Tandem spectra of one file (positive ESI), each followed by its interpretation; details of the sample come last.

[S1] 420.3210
420.3204  33 "C24H42N3O3+ (precursor)"
156.0767  34 "C6H10N3O2+"
111.0440  3
110.0712  100 "C5H8N3+"
95.0603  4 "C5H7N2+"
93.0447  3
83.0601  5 "C4H7N2+"
Assignment: Tentatively the lipid FA 18:1 amide of histidine (C24H41N3O3, [M+H]+). Estimated probability 0.55. Eluted at 6.9 min.

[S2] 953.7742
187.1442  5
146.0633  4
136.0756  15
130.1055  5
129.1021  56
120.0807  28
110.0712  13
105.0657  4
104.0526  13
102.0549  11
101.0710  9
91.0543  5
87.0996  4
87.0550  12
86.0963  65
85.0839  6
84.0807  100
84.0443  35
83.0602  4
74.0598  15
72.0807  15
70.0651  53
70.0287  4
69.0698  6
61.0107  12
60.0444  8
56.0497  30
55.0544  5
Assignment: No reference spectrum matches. No formula scored well. By mass alone: 110.0712 C5H8N3+, 102.0549 C4H8NO2+, 101.0710 C4H9N2O+, 91.0543 C7H7+, 87.0550 C3H7N2O+, 86.0963 C5H12N+, 84.0807 C5H10N+, 84.0443 C4H6NO+, 74.0598 C3H8NO+, 72.0807 C4H10N+, 70.0651 C4H8N+, 69.0698 C5H9+, 60.0444 C2H6NO+, 56.0497 C3H6N+. Possible markers: 86.0963 (leucine or isoleucine immonium), 84.0807 (lysine or pipecolate immonium), 84.0443 (glutamate or glutamine fragment). Eluted at 6.6 min.

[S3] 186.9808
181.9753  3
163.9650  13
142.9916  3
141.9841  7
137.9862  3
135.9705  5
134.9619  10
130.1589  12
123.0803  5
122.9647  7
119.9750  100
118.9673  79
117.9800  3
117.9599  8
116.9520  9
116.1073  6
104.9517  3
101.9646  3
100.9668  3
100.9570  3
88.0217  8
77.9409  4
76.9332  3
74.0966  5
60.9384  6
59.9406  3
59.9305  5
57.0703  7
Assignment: Likely inorganic or metal-containing ion. Estimated probability 0.80. Eluted at 6.8 min.

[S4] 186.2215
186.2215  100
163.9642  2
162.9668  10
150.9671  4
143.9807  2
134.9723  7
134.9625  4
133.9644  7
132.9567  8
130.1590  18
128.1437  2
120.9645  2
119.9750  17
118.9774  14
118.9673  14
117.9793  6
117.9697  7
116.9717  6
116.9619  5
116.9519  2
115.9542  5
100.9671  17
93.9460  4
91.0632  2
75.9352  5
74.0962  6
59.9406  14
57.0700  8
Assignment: The ion is C12H28N+. Eluted at 6.6 min.

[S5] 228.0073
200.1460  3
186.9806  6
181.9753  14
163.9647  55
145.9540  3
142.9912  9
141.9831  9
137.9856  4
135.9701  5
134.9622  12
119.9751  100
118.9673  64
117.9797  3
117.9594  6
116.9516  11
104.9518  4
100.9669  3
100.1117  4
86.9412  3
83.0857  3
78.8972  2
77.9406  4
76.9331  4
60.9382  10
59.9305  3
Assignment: Likely inorganic or metal-containing ion. Estimated probability 0.80. Eluted at 6.9 min.

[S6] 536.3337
536.3322  41 "C26H51NO8P+ (precursor)"
514.1111  7
363.3773  7
184.0730  85 "C5H15NO4P+"
124.9997  29 "C2H6O4P+"
104.1069  100 "C5H14NO+"
97.9090  7
86.0962  57 "C5H12N+"
71.0731  7
60.0811  18 "C3H10N+"
Assignment: Tentatively the lipid LPC 18:2;O (C26H50NO8P, [M+H]+). Estimated probability 0.93. Eluted at 6.8 min.

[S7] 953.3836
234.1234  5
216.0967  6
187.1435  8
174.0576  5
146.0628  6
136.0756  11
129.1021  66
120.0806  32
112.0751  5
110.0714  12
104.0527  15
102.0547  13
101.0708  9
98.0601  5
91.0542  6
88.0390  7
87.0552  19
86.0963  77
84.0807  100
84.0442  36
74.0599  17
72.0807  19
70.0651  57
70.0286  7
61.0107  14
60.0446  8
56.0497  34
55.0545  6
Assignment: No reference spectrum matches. No formula scored well. By mass alone: 110.0714 C5H8N3+, 102.0547 C4H8NO2+, 101.0708 C4H9N2O+, 91.0542 C7H7+, 88.0390 C3H6NO2+, 87.0552 C3H7N2O+, 86.0963 C5H12N+, 84.0807 C5H10N+, 84.0442 C4H6NO+, 74.0599 C3H8NO+, 72.0807 C4H10N+, 70.0651 C4H8N+, 70.0286 C3H4NO+, 60.0446 C2H6NO+, 56.0497 C3H6N+, 55.0545 C4H7+. Possible markers: 86.0963 (leucine or isoleucine immonium), 84.0807 (lysine or pipecolate immonium), 84.0442 (glutamate or glutamine fragment). Eluted at 6.8 min.

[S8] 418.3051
418.3054  36 "C24H40N3O3+ (precursor)"
372.3014  3
156.0766  36 "C6H10N3O2+"
121.0922  10
120.0888  39
119.0854  49 "C9H11+"
110.0712  100 "C5H8N3+"
95.0602  5 "C5H7N2+"
93.0448  5 "C5H5N2+"
91.0641  2
91.0541  3
83.0602  6 "C4H7N2+"
Assignment: Tentatively the lipid FA 18:2 amide of histidine (C24H39N3O3, [M+H]+). Estimated probability 0.52. Eluted at 6.6 min.

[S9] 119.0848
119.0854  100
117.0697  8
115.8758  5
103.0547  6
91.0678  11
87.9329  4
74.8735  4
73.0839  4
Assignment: Ion formula probably C9H11+. This scan alone may not settle the call. Eluted at 6.7 min.

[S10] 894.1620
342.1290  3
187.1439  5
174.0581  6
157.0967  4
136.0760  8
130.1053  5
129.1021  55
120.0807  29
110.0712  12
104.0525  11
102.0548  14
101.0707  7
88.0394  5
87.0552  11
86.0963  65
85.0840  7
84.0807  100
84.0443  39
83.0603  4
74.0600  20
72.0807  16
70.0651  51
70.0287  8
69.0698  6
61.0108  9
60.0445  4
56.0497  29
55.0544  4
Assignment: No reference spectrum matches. No formula scored well. By mass alone: 110.0712 C5H8N3+, 102.0548 C4H8NO2+, 101.0707 C4H9N2O+, 87.0552 C3H7N2O+, 86.0963 C5H12N+, 84.0807 C5H10N+, 84.0443 C4H6NO+, 74.0600 C3H8NO+, 72.0807 C4H10N+, 70.0651 C4H8N+, 70.0287 C3H4NO+, 69.0698 C5H9+, 56.0497 C3H6N+. Possible markers: 86.0963 (leucine or isoleucine immonium), 84.0807 (lysine or pipecolate immonium), 84.0443 (glutamate or glutamine fragment). Eluted at 6.7 min.

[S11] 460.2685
415.2103  7 "C24H31O6+ (loss of C2H7N)"
281.1374  4
135.0803  18 "C9H11O+"
133.0650  2
119.0854  100 "C9H11+"
107.0854  13 "C8H11+"
69.0335  5 "C4H5O+"
Assignment: Ion formula probably C26H38NO6+. This scan alone may not settle the call. Estimated probability 0.70. Eluted at 6.6 min.

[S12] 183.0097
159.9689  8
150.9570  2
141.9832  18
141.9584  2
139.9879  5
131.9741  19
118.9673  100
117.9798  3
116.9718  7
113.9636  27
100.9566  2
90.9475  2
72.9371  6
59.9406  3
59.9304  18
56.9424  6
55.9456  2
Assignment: Likely inorganic or metal-containing ion. This scan alone may not settle the call. Estimated probability 0.78. Eluted at 6.8 min.

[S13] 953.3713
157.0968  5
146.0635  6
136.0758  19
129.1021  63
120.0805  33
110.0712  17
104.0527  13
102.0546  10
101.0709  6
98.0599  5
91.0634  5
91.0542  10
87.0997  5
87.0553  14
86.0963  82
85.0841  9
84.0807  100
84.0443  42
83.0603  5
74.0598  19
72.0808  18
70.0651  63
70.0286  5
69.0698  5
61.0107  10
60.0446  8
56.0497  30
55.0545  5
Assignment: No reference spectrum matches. No formula scored well. By mass alone: 110.0712 C5H8N3+, 102.0546 C4H8NO2+, 101.0709 C4H9N2O+, 91.0542 C7H7+, 87.0553 C3H7N2O+, 86.0963 C5H12N+, 84.0807 C5H10N+, 84.0443 C4H6NO+, 83.0603 C4H7N2+, 74.0598 C3H8NO+, 72.0808 C4H10N+, 70.0651 C4H8N+, 70.0286 C3H4NO+, 69.0698 C5H9+, 60.0446 C2H6NO+, 56.0497 C3H6N+, 55.0545 C4H7+. Possible markers: 110.0712 (histidine immonium), 86.0963 (leucine or isoleucine immonium), 84.0807 (lysine or pipecolate immonium). Eluted at 7.0 min.

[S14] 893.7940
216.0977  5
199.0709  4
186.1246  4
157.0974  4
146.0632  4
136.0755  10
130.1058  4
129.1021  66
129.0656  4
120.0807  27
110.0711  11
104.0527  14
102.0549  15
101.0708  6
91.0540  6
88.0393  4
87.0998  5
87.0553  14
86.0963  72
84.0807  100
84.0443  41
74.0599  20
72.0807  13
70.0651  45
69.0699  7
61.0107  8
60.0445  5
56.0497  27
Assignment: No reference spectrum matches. No formula scored well. By mass alone: 110.0711 C5H8N3+, 102.0549 C4H8NO2+, 101.0708 C4H9N2O+, 91.0540 C7H7+, 87.0553 C3H7N2O+, 86.0963 C5H12N+, 84.0807 C5H10N+, 84.0443 C4H6NO+, 74.0599 C3H8NO+, 72.0807 C4H10N+, 70.0651 C4H8N+, 69.0699 C5H9+, 60.0445 C2H6NO+, 56.0497 C3H6N+. Possible markers: 86.0963 (leucine or isoleucine immonium), 84.0807 (lysine or pipecolate immonium), 84.0443 (glutamate or glutamine fragment). Eluted at 6.7 min.

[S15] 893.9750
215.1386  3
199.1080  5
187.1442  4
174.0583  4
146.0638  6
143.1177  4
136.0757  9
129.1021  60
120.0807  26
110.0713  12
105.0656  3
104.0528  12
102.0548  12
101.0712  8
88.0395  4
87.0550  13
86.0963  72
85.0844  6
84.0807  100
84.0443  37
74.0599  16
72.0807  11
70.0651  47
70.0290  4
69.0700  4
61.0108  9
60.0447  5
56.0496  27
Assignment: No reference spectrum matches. No formula scored well. By mass alone: 110.0713 C5H8N3+, 102.0548 C4H8NO2+, 101.0712 C4H9N2O+, 87.0550 C3H7N2O+, 86.0963 C5H12N+, 84.0807 C5H10N+, 84.0443 C4H6NO+, 74.0599 C3H8NO+, 72.0807 C4H10N+, 70.0651 C4H8N+, 56.0496 C3H6N+. Possible markers: 86.0963 (leucine or isoleucine immonium), 84.0807 (lysine or pipecolate immonium), 84.0443 (glutamate or glutamine fragment). Eluted at 6.8 min.

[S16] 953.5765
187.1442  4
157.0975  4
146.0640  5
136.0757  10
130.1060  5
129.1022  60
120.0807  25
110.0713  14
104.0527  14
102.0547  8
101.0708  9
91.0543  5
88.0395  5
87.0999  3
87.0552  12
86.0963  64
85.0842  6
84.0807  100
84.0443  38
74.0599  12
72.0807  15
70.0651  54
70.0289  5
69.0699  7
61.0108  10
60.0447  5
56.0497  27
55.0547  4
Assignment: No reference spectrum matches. No formula scored well. By mass alone: 110.0713 C5H8N3+, 102.0547 C4H8NO2+, 101.0708 C4H9N2O+, 88.0395 C3H6NO2+, 87.0552 C3H7N2O+, 86.0963 C5H12N+, 84.0807 C5H10N+, 84.0443 C4H6NO+, 74.0599 C3H8NO+, 72.0807 C4H10N+, 70.0651 C4H8N+, 69.0699 C5H9+, 60.0447 C2H6NO+, 56.0497 C3H6N+. Possible markers: 86.0963 (leucine or isoleucine immonium), 84.0807 (lysine or pipecolate immonium), 84.0443 (glutamate or glutamine fragment). Eluted at 6.6 min.

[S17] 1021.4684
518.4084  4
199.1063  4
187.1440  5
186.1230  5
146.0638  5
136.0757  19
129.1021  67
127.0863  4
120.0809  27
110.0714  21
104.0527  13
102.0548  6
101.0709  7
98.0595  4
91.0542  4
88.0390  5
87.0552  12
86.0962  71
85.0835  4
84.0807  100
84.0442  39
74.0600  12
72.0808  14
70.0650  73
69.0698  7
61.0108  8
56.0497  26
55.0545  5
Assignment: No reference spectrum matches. No formula scored well. By mass alone: 110.0714 C5H8N3+, 102.0548 C4H8NO2+, 101.0709 C4H9N2O+, 88.0390 C3H6NO2+, 87.0552 C3H7N2O+, 86.0962 C5H12N+, 84.0807 C5H10N+, 84.0442 C4H6NO+, 74.0600 C3H8NO+, 72.0808 C4H10N+, 70.0650 C4H8N+, 69.0698 C5H9+, 56.0497 C3H6N+. Possible markers: 110.0714 (histidine immonium), 86.0962 (leucine or isoleucine immonium), 84.0807 (lysine or pipecolate immonium). Eluted at 6.7 min.

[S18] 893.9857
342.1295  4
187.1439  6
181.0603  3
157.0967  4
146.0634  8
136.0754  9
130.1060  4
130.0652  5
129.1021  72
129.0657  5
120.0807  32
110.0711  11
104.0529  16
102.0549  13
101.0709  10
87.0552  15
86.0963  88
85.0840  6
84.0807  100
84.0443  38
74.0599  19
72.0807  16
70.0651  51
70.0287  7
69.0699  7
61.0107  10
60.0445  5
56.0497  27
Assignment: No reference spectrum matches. No formula scored well. By mass alone: 110.0711 C5H8N3+, 102.0549 C4H8NO2+, 101.0709 C4H9N2O+, 87.0552 C3H7N2O+, 86.0963 C5H12N+, 84.0807 C5H10N+, 84.0443 C4H6NO+, 74.0599 C3H8NO+, 72.0807 C4H10N+, 70.0651 C4H8N+, 70.0287 C3H4NO+, 69.0699 C5H9+, 60.0445 C2H6NO+, 56.0497 C3H6N+. Possible markers: 86.0963 (leucine or isoleucine immonium), 84.0807 (lysine or pipecolate immonium), 84.0443 (glutamate or glutamine fragment). Eluted at 6.7 min.

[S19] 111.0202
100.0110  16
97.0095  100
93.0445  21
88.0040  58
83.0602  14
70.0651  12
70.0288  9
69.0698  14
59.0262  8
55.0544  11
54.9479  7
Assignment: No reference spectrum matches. No formula scored well. Eluted at 6.8 min.

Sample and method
Species: Mus musculus
Instrument: Q Exactive
Preparation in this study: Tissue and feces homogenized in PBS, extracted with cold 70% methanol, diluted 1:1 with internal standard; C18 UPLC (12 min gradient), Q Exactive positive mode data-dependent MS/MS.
Extract: 70% methanol
Material: liver
Title: BAAT knockout mouse metabolome
